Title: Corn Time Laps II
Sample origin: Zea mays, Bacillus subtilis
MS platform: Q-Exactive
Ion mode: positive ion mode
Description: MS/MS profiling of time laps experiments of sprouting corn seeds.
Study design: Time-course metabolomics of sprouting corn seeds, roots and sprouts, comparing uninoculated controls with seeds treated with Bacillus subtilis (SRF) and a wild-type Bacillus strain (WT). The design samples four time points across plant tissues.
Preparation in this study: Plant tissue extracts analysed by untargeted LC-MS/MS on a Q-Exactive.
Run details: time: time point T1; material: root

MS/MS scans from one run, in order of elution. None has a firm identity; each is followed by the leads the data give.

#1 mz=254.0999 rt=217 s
87.044  66 C4H7O2+, 101.060  11 C5H9O2+, 158.082  3, 172.097  100 C8H14NO3+ (C2H3NaO2 lost), 186.112  15 C9H16NO3+ (CHNaO2 lost), 254.100  18 C10H17NNaO5+ (precursor)
ID: [M+Na]+ of C10H17NO5; best candidate, uncertain: 2-[acetyl(2-acetyloxyethyl)amino]ethyl acetate, CC(=O)OCCN(CCOC(C)=O)C(C)=O. Class: Carboxylic acids and derivatives. Estimated probability 0.65.
Chance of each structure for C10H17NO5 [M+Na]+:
2-[acetyl(2-acetyloxyethyl)amino]ethyl acetate, CC(=O)OCCN(CCOC(C)=O)C(C)=O 0.65
none of these 0.35

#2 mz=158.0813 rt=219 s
86.060  32 C4H8NO+ (C3H4O2 lost), 87.044  95 C4H7O2+ (C3H5NO lost), 97.008  21, 106.992  21, 112.076  12 C6H10NO+ (CH2O2 lost), 125.002  53, 158.081  100 C7H12NO3+ (precursor)
ID: Ion formula probably C7H12NO3+. Estimated probability 0.76.

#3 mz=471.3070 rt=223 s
84.044  5 C4H6NO+, 100.916  4, 114.004  4, 115.074  4, 123.116  16 C9H15+, 162.077  7 C6H12NO4+, 202.107  22 C9H16NO4+, 270.026  4, 279.764  4, 316.911  4, 324.220  14 C21H28N2O+•, 331.191  5, 371.219  54 C18H31N2O6+, 471.306  100 C24H43N2O7+ (precursor)
ID: Ion formula probably C24H43N2O7+. Estimated probability 0.78.

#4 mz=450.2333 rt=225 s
80.908  4, 96.981  3, 97.907  3, 105.051  4, 111.044  8 C6H7O2+, 155.070  100 C8H11O3+, 173.081  22 C8H13O4+, 173.968  4, 217.107  9 C10H17O5+, 240.065  4, 257.051  4, 317.967  4, 389.179  10 C18H29O9+ (C2H7NO lost), 433.208  98 C20H33O10+ (NH3 lost)
ID: Likely 1,4,7,14,17,20-hexaoxacyclohexacosane-8,13,21,26-tetrone, O=C1CCCCC(=O)OCCOCCOC(=O)CCCCC(=O)OCCOCCO1 (C20H32O10, [M+NH4]+). Class: Carboxylic acids and derivatives. Estimated probability 0.71.
Chance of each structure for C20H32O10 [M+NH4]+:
1,4,7,14,17,20-hexaoxacyclohexacosane-8,13,21,26-tetrone, O=C1CCCCC(=O)OCCOCCOC(=O)CCCCC(=O)OCCOCCO1 0.71
none of these 0.29

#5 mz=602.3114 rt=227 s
76.022  33 C2H6NS+, 116.016  10 C4H6NOS+, 144.012  11 C5H6NO2S+, 162.022  59 C5H8NO3S+, 179.049  100, 181.122  6 C11H17O2+, 231.211  7 C17H27+, 233.059  19, 245.060  3, 249.221  5 C17H29O+, 259.205  8 C18H27O+, 275.200  8 C18H27O2+, 277.216  50 C18H29O2+, 295.227  3, 308.090  20, 370.242  3, 455.255  11, 527.277  3, 602.313  10 C28H48N3O9S+ (precursor)
ID: Ion formula probably C28H48N3O9S+. Estimated probability 0.58.

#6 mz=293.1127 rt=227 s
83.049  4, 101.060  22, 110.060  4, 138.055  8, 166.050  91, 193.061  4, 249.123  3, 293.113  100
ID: Formula candidates: C14H17N2O5+ (score 0.85, explains 100%). The first would be C14H16N2O5 as [M+H]+. Under C14H17N2O5+: fragments: 193.061 C9H9N2O3+, 166.050 C8H8NO3+, 138.055 C7H8NO2+, 110.060 C6H8NO+, 101.060 C5H9O2+, 83.049 C5H7O+.

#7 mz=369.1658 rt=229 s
83.049  19 C5H7O+, 91.946  3, 136.040  4 C7H6NO2+, 141.092  4, 142.085  4, 168.066  34 C8H10NO3+, 173.146  3, 223.072  58 C10H11N2O4+, 225.087  23 C10H13N2O4+, 237.086  20 C11H13N2O4+, 273.778  3, 281.076  100 C12H13N2O6+ (C5H12O lost), 337.139  55 C16H21N2O6+ (CH4O lost), 359.656  3
ID: Likely formula C17H24N2O7 ([M+H]+, ion C17H25N2O7+). Estimated probability 0.78.

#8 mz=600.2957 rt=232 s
81.070  7 C6H9+, 93.070  3, 95.085  4, 114.037  4, 147.117  3, 168.084  11 C9H14NS+, 209.154  4, 216.056  4, 231.044  6, 264.141  6 C15H22NOS+, 270.103  13 C18H12N3+, 275.201  7 C18H27O2+, 281.144  3, 282.152  36 C15H24NO2S+, 333.189  4 C20H29O2S+, 350.215  14 C20H32NO2S+, 368.225  11 C20H34NO3S+, 384.172  33 C18H28N2O5S+•, 385.181  6 C18H29N2O5S+, 453.242  100 C23H37N2O5S+, 525.264  6 C26H41N2O7S+ (C2H5NO2 lost), 600.294  4 C28H46N3O9S+ (precursor)
ID: Ion formula probably C28H46N3O9S+. This scan alone may not settle the call. Estimated probability 0.61.

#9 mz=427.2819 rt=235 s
81.070  9 C6H9+, 83.049  14 C5H7O+, 109.935  5, 123.117  33 C9H15+, 140.143  21 C9H18N+, 177.054  11 C10H9O3+, 258.171  21, 380.280  13, 427.281  100 C22H39N2O6+ (precursor)
ID: Ion formula probably C22H39N2O6+. This scan alone may not settle the call. Estimated probability 0.70.

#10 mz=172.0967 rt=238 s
87.044  100 C4H7O2+ (C4H7NO lost), 148.977  5, 172.097  25 C8H14NO3+ (precursor)
ID: The ion is C8H14NO3+. This scan alone may not settle the call. Estimated probability 0.97.

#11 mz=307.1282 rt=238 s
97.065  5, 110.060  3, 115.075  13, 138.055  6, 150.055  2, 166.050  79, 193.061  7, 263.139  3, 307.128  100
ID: Formula candidates: C15H19N2O5+ (score 0.83, explains 100%). The first would be C15H18N2O5 as [M+H]+. Under C15H19N2O5+: assigned ions: 193.061 C9H9N2O3+, 166.050 C8H8NO3+, 138.055 C7H8NO2+, 115.075 C6H11O2+, 97.065 C6H9O+.

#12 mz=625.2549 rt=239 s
121.065  21 C8H9O+, 137.060  4, 138.092  4 C8H12NO+, 164.070  4 C9H10NO2+, 175.039  3, 201.055  15 C12H9O3+, 233.060  6 C16H9O2+, 237.091  4 C16H13O2+, 265.086  18 C17H13O3+, 279.101  4, 292.072  9, 293.080  26 C18H13O4+, 297.112  5 C18H17O4+, 307.096  55 C19H15O4+, 308.067  9, 323.091  11 C19H15O5+, 325.107  100 C19H17O5+, 336.063  3, 351.087  71 C20H15O6+, 462.191  24 C27H28NO6+
ID: [M+H]+ of C36H36N2O8; probably Grossamide or its isomer, COc1cc(C2Oc3c(OC)cc(C=CC(=O)NCCc4ccc(O)cc4)cc3C2C(=O)NCCc2ccc(O)cc2)ccc1O or a near isomer. Class: 2-arylbenzofuran flavonoids. Estimated probability 0.85.
Chance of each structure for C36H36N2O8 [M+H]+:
Grossamide or its isomer, COc1cc(C2Oc3c(OC)cc(C=CC(=O)NCCc4ccc(O)cc4)cc3C2C(=O)NCCc2ccc(O)cc2)ccc1O 0.36
COc1cc(C=C(C(=O)NCCc2ccc(O)cc2)C(=Cc2ccc(O)c(OC)c2)C(=O)NCCc2ccc(O)cc2)ccc1O 0.05
COc1cc(O)cc(C2Oc3c(OC)cc(C=CC(=O)NCCc4ccc(O)cc4)cc3C2C(=O)NCCc2ccc(O)cc2)c1 0.03
none of these 0.56

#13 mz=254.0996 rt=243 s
87.044  55 C4H7O2+, 101.060  8 C5H9O2+, 172.097  100 C8H14NO3+ (C2H3NaO2 lost), 186.114  12, 254.099  16 C10H17NNaO5+ (precursor)
ID: [M+Na]+ of C10H17NO5; best candidate, uncertain: 2-[acetyl(2-acetyloxyethyl)amino]ethyl acetate, CC(=O)OCCN(CCOC(C)=O)C(C)=O. Class: Carboxylic acids and derivatives. Estimated probability 0.65.
Chance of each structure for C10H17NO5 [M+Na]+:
2-[acetyl(2-acetyloxyethyl)amino]ethyl acetate, CC(=O)OCCN(CCOC(C)=O)C(C)=O 0.65
none of these 0.35

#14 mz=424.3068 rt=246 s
81.070  6 C6H9+, 84.081  4, 102.091  100 C5H12NO+, 123.117  17 C9H15+, 128.107  4, 184.169  3, 212.054  3, 284.724  3, 302.195  6, 424.305  34 C24H42NO5+ (precursor)
ID: Likely formula C24H41NO5 ([M+H]+, ion C24H42NO5+). Estimated probability 0.89.

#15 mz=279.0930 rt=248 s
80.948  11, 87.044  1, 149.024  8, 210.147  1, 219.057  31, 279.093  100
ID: The ion is C18H16OP+.

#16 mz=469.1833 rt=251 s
133.065  42 C9H9O+, 222.899  2, 319.115  16 C15H20NaO6+, 334.013  1, 345.888  1, 366.913  1, 453.736  2, 469.183  100 C24H30NaO8+ (precursor)
ID: Ion formula probably C24H30NaO8+. Estimated probability 0.87.
Chance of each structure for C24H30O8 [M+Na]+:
CC=Cc1cc(OC)c(OC(C)C(OC(C)=O)c2cc(OC)c(O)c(OC)c2)c(OC)c1 0.12
none of these 0.88

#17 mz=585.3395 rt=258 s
81.070  5 C6H9+, 123.117  26 C9H15+, 159.065  23 C7H11O4+, 175.049  4, 202.108  7 C9H16NO4+, 216.123  100 C10H18NO4+, 261.769  4, 324.218  5 C18H30NO4+, 361.029  4, 371.218  19 C18H31N2O6+, 383.051  3, 424.917  4, 546.785  4, 581.561  4, 585.336  42 C29H49N2O10+ (precursor)
ID: Ion formula probably C29H49N2O10+. Estimated probability 0.58.

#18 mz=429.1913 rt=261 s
81.034  11 C5H5O+, 105.070  3, 119.086  30 C9H11+, 133.065  100 C9H9O+
ID: Ion formula probably C24H29O7+. Estimated probability 0.88.

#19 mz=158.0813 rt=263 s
86.060  41 C4H8NO+ (C3H4O2 lost), 87.044  100 C4H7O2+ (C3H5NO lost), 97.008  5, 102.091  21 C5H12NO+ (C2O2 lost), 106.992  4, 112.076  5 C6H10NO+ (CH2O2 lost), 125.003  16, 158.081  100 C7H12NO3+ (precursor)
ID: Ion formula probably C7H12NO3+. Estimated probability 0.76.
